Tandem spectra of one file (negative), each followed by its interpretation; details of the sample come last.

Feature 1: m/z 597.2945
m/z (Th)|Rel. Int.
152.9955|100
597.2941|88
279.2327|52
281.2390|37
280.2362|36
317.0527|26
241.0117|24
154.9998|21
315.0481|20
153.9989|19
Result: Ion formula probably C27H48O12P-. The selected precursor is its M+2 isotope peak. RT = 1.6 min Energy setting: 30.

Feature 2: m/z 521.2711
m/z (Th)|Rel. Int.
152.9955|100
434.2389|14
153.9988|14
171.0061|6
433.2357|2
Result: The ion is C24H43NO9P-. The selected precursor is its M+1 isotope peak. RT = 1.6 min Energy setting: 30.

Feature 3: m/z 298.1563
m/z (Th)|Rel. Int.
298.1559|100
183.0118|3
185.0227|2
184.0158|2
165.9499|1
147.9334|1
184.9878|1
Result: The ion is C16H25O3S-. The selected precursor is its M+1 isotope peak. RT = 1.5 min Energy setting: 30.

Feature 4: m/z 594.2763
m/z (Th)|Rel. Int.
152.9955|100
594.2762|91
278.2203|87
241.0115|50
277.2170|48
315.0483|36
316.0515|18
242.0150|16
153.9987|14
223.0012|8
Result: The ion is C27H46O12P-. Likely class: Glycerophospholipids. The selected precursor is its M+1 isotope peak. RT = 1.5 min Energy setting: 30.

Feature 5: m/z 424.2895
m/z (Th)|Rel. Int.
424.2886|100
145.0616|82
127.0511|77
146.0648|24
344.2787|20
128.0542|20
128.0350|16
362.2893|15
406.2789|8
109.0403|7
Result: C23H39N2O5-; most likely C23H40N2O5 as [M-H]-. No structure assigned. Likely class: Carboxylic acids and derivatives. The selected precursor is its M+1 isotope peak. RT = 1.4 min Energy setting: 30.

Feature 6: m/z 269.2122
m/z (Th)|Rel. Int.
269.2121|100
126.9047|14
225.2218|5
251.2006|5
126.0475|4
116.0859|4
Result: The ion is C16H29O3-. RT = 1.5 min Energy setting: 30.

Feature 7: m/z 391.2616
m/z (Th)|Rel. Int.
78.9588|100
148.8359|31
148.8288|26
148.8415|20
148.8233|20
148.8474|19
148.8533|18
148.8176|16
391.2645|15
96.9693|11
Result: Ion formula probably C20H40O5P-. Much of the strong signal is not assigned to this ion. RT = 1.6 min Energy setting: 30.

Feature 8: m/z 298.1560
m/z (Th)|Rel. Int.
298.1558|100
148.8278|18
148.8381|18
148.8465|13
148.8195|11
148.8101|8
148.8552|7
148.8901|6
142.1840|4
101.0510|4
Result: The ion is C16H25O3S-. The selected precursor is its M+1 isotope peak. RT = 1.6 min Energy setting: 30.

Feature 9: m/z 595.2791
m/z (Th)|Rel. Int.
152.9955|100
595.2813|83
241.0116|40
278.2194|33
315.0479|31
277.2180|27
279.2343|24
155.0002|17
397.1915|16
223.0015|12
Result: Ion formula probably C27H46O12P-. The selected precursor is its M+2 isotope peak. RT = 1.5 min Energy setting: 30.

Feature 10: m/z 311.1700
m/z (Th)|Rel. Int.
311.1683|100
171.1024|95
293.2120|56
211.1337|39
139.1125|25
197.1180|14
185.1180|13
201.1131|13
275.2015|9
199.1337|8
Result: Ion formula probably C17H27O3S-. The spectrum may be mixed. RT = 1.5 min Energy setting: 30.
Peak assignments: 139.1125 = C9H15O-; 171.1024 = C9H15O3-; 185.1180 = C10H17O3-; 197.1180 = C11H17O3-; 199.1337 = C11H19O3-; 211.1337 = C12H19O3-; 311.1683 = C17H27O3S- precursor

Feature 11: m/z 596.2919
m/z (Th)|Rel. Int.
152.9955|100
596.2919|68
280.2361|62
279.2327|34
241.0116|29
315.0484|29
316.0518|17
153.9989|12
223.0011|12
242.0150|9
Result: The ion is C27H48O12P-. Likely class: Glycerophospholipids. The selected precursor is its M+1 isotope peak. RT = 1.6 min Energy setting: 30.

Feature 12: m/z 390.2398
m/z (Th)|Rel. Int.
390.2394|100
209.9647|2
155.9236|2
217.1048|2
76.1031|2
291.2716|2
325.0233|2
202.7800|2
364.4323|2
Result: Ion formula probably C21H32N3O4-. This scan alone may not settle the call. RT = 1.5 min Energy setting: 30.

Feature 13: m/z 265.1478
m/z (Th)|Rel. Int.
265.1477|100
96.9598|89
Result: C12H25O4S-; most likely C12H26O4S as [M-H]-. No structure assigned. RT = 1.4 min Energy setting: 30.
Possible structures for C12H26O4S [M-H]- (probability): Dodecyl sulfate, CCCCCCCCCCCCOS(=O)(=O)O 0.30; dodecan-5-yl hydrogen sulfate, CCCCCCCC(CCCC)OS(=O)(=O)O 0.04; 2-butyloctyl hydrogen sulfate, CCCCCCC(CCCC)COS(=O)(=O)O 0.03; dodecan-4-yl hydrogen sulfate, CCCCCCCCC(CCC)OS(=O)(=O)O 0.03; other 0.60
Peak assignments: 96.9598 = HO4S-; 265.1477 = C12H25O4S- precursor

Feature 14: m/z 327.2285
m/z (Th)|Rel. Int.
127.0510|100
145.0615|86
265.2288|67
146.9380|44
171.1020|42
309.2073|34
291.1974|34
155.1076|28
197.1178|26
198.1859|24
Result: Likely 5-amino-2-(dodecanoylamino)-5-oxopentanoic acid, CCCCCCCCCCCC(=O)NC(CCC(N)=O)C(=O)O or a close isomer (C17H32N2O4, [M-H]-). Likely class: Carboxylic acids and derivatives. The spectrum may be mixed. RT = 1.4 min Energy setting: 30.
Possible structures for C17H32N2O4 [M-H]- (probability): 5-amino-2-(dodecanoylamino)-5-oxopentanoic acid, CCCCCCCCCCCC(=O)NC(CCC(N)=O)C(=O)O 0.42; other 0.58
Peak assignments: 127.0510 = C5H7N2O2-; 145.0615 = C5H9N2O3-; 155.1076 = C9H15O2-; 171.1020 = C9H15O3-; 197.1178 = C11H17O3-; 198.1859 = C12H24NO-; 265.2288 = C16H29N2O- loss of CH2O3

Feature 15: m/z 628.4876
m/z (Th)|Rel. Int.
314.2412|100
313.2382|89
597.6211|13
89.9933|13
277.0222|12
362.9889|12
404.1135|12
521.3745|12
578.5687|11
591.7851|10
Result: The ion is C36H67O8-. The selected precursor is its M+1 isotope peak. RT = 1.5 min Energy setting: 30.

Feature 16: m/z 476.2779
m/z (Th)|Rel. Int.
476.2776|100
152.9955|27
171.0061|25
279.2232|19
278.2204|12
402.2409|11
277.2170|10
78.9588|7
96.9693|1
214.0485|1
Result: Ion formula probably C23H43NO7P-. Likely class: Glycerophospholipids. RT = 1.6 min Energy setting: 30.
Peak assignments: 78.9588 = O3P-; 96.9693 = H2O4P-; 152.9955 = C3H6O5P-; 171.0061 = C3H8O6P-; 277.2170 = C18H29O2-; 402.2409 = C20H37NO5P- loss of C3H6O2; 476.2776 = C23H43NO7P- precursor

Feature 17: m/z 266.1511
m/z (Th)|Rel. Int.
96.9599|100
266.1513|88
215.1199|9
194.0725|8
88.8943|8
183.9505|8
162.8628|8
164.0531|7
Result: C12H25O4S-; most likely C12H26O4S as [M-H]-. No structure assigned. Likely class: Organic sulfuric acids and derivatives. The selected precursor is its M+1 isotope peak. RT = 1.4 min Energy setting: 30.

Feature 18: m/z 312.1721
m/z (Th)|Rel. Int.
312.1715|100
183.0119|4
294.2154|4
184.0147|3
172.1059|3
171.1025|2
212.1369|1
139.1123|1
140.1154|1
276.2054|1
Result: Ion formula probably C17H27O3S-. The selected precursor is its M+1 isotope peak. RT = 1.6 min Energy setting: 30.

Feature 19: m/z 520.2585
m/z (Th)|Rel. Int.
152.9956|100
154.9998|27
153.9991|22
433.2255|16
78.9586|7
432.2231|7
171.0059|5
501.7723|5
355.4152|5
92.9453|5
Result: Tentatively the lipid LPS 18:3 (C24H42NO9P, [M-H]-). The selected precursor is its M+2 isotope peak. RT = 1.5 min Energy setting: 30.

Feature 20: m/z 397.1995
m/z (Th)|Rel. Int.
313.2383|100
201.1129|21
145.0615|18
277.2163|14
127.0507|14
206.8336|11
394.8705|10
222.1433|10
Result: No confident match or formula. RT = 1.5 min Energy setting: 30.

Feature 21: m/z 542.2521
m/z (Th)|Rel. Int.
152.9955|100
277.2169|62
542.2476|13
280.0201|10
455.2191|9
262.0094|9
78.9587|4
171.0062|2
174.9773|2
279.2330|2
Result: Probably LPS 18:2, C24H44NO9P, as [M+Na-2H]-. Another ion of the same compound would help confirm this. RT = 1.6 min Energy setting: 30.
Peak assignments: 262.0094 = C6H10NNaO7P-; 277.2169 = C18H29O2-; 280.0201 = C6H12NNaO8P-; 542.2476 = C24H42NNaO9P- precursor

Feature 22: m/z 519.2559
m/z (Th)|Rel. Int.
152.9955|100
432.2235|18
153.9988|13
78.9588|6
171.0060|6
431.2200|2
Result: Probably LPS 18:3, C24H42NO9P, as [M-H]-. The selected precursor is its M+1 isotope peak. RT = 1.4 min Energy setting: 30.

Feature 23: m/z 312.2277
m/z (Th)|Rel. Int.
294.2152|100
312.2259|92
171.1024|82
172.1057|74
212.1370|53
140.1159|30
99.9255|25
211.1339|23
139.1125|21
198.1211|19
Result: The ion is C18H31O4-. The selected precursor is its M+1 isotope peak. RT = 1.4 min Energy setting: 30.

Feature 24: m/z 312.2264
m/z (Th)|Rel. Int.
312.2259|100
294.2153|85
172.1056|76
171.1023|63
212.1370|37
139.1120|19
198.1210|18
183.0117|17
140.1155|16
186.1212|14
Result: The ion is C18H31O4-. The selected precursor is its M+1 isotope peak. RT = 1.6 min Energy setting: 30.

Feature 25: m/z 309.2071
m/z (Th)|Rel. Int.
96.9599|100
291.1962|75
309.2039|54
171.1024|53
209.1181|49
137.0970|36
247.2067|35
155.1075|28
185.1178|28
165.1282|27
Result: The ion is C18H29O4-. RT = 1.6 min Energy setting: 30.
Peak assignments: 137.0970 = C9H13O-; 155.1075 = C9H15O2-; 165.1282 = C11H17O-; 171.1024 = C9H15O3-; 185.1178 = C10H17O3-; 209.1181 = C12H17O3-; 247.2067 = C17H27O- loss of CH2O3; 291.1962 = C18H27O3- loss of H2O; 309.2039 = C18H29O4- precursor

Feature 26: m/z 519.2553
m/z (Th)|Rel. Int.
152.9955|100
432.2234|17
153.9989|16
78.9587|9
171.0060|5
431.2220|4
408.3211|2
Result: Probably LPS 18:3, C24H42NO9P, as [M-H]-. The selected precursor is its M+1 isotope peak. RT = 1.6 min Energy setting: 30.

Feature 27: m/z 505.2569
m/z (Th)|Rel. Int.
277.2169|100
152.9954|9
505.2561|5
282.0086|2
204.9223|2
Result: Probably LPG 18:3, C24H43O9P, as [M-H]-. RT = 1.6 min Energy setting: 30.
Peak assignments: 152.9954 = C3H6O5P-; 277.2169 = C18H29O2-; 505.2561 = C24H42O9P- precursor

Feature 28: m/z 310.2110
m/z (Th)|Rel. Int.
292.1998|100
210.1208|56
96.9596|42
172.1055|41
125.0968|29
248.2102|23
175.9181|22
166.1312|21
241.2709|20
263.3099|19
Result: The ion is C18H29O4-. The selected precursor is its M+1 isotope peak. RT = 1.5 min Energy setting: 30.

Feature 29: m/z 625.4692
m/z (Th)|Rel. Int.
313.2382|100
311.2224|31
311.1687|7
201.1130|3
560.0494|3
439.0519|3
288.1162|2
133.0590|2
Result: Formula candidates: C37H61N4O4- 0.17. RT = 1.5 min Energy setting: 30.

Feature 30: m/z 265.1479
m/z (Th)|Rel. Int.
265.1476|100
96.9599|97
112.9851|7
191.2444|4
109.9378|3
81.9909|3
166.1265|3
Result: Tentatively Dodecyl sulfate, CCCCCCCCCCCCOS(=O)(=O)O or a related isomer (C12H26O4S, [M-H]-). Likely class: Organic sulfuric acids and derivatives. RT = 1.5 min Energy setting: 30.
Possible structures for C12H26O4S [M-H]- (probability): Dodecyl sulfate, CCCCCCCCCCCCOS(=O)(=O)O 0.52; dodecan-5-yl hydrogen sulfate, CCCCCCCC(CCCC)OS(=O)(=O)O 0.03; other 0.45
Peak assignments: 96.9599 = HO4S-; 265.1476 = C12H25O4S- precursor

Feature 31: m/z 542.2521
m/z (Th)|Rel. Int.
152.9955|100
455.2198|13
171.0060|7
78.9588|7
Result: Tentatively the lipid LPS 20:5 (C26H42NO9P, [M-H]-). RT = 1.5 min Energy setting: 30.
Peak assignments: 78.9588 = O3P-; 152.9955 = C3H6O5P-; 171.0060 = C3H8O6P-; 455.2198 = C23H36O7P- loss of C3H5NO2

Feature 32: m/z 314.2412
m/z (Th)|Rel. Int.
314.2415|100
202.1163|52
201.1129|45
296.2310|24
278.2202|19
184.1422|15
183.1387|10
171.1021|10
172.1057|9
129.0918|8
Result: The ion is C18H33O4-. The selected precursor is its M+1 isotope peak. RT = 1.6 min Energy setting: 30.

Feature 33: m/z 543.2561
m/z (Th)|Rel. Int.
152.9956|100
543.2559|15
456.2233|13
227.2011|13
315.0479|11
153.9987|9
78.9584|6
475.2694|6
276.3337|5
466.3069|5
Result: Probably LPS 20:5, C26H42NO9P, as [M-H]-. The selected precursor is its M+1 isotope peak. RT = 1.5 min Energy setting: 30.

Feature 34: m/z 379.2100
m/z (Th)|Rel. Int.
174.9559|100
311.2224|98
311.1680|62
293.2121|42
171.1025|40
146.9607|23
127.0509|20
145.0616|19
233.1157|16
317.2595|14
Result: The ion is C19H32NaO6-. Another ion of the same compound would help confirm this. Much of the strong signal is not assigned to this ion. RT = 1.5 min Energy setting: 30.

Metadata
Organism: Helicoverpa armigera
Mass spectrometer: Thermo Fusion Tribrid Orbitrap
Study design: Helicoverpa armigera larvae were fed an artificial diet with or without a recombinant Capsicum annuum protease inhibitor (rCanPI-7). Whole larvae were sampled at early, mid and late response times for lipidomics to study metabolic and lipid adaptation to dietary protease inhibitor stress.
Sample: treatment: artificial diet with rCanPI-7 protease inhibitor; method: negative mode; time: early response (0.5-6 h); medium: artificial diet; material: whole larvae
Title: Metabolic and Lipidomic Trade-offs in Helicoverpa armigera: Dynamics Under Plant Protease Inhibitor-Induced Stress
